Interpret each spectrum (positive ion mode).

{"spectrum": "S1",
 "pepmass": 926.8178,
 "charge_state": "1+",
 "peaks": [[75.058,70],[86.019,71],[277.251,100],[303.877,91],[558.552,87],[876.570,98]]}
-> Best ion formula, uncertain: C59H108NO6+. Much of the strong signal is not assigned to this ion.

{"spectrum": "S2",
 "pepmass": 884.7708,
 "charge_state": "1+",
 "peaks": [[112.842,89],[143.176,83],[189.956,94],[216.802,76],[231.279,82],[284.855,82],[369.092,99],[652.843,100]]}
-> Best ion formula, uncertain: C56H102NO6+. Much of the strong signal is not assigned to this ion.

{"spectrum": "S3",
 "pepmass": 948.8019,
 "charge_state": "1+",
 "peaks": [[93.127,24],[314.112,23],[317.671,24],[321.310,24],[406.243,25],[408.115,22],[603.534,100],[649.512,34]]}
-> Best ion formula, uncertain: C61H106NO6+.

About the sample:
Species: Homo sapiens
Acquired on: Thermo Q Exactive Orbitrap
Extract: butanol-methanol (1:1)
Method: positive polarity, reversed-phase C18
Strain: LNCaP AI
Material: LNCaP AI cells
This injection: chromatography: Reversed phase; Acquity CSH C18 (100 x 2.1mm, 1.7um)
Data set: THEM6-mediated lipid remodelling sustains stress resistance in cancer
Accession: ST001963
